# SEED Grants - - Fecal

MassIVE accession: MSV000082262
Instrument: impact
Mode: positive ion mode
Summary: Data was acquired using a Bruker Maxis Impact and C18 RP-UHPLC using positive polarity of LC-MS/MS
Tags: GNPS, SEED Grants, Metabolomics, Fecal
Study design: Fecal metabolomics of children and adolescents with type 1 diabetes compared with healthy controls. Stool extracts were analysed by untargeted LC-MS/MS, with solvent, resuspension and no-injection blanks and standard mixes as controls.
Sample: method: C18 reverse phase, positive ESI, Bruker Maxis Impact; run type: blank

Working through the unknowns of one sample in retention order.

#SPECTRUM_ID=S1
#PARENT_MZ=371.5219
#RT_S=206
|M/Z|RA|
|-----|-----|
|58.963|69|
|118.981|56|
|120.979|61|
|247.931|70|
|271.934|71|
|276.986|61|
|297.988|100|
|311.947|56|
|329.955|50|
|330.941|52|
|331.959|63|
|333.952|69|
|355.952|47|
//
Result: Reads as inorganic or metal-containing ion. This scan alone may not settle the call.

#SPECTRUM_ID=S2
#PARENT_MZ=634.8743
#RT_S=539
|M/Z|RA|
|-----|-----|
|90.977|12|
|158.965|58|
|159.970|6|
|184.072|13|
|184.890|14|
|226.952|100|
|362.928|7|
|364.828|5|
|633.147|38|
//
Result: Reads as inorganic or metal-containing ion.

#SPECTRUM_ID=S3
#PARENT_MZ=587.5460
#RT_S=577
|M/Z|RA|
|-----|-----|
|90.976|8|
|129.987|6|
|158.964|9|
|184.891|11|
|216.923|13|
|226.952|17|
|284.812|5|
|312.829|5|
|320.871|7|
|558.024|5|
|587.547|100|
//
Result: Reads as inorganic or metal-containing ion.

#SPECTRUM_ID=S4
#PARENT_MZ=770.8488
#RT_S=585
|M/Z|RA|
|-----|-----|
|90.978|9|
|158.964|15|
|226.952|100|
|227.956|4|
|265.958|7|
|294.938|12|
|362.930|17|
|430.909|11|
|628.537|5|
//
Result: Probably not a sample metabolite as such: salt cluster ion, C11H7O18F6Na10+.

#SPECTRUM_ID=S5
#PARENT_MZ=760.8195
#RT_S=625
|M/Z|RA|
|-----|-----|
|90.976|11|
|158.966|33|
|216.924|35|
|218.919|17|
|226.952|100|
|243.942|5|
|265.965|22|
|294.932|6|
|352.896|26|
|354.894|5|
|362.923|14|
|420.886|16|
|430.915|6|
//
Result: Probably not a sample metabolite as such: salt cluster ion, C10H10O20ClNa12+.

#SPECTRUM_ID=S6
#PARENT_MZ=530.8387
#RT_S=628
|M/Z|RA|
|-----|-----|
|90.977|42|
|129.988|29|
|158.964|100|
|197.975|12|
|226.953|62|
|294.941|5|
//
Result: Reads as inorganic or metal-containing ion.

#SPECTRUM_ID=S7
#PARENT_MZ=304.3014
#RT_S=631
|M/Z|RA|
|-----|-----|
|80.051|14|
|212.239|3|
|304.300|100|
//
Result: Tentatively Cetylpyridinium, CCCCCCCCCCCCCCCC[n+]1ccccc1 or a related isomer (C21H38N, [M]+). Class: Pyridines and derivatives.
Fragment ions: 80.051 = C5H6N+; 212.239 = C14H30N+ (C7H8 lost); 304.300 = C21H38N+ (precursor)
Structure candidates for C21H38N [M]+, most likely first: Cetylpyridinium, CCCCCCCCCCCCCCCC[n+]1ccccc1, p=33%; Benzododecinium, CCCCCCCCCCCC[N+](C)(C)Cc1ccccc1, p=6%; not listed, p=61%

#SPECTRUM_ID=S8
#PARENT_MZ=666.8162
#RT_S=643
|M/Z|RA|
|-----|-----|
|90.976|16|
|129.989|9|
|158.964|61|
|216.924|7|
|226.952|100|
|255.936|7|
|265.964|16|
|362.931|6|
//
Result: Reads as inorganic or metal-containing ion.
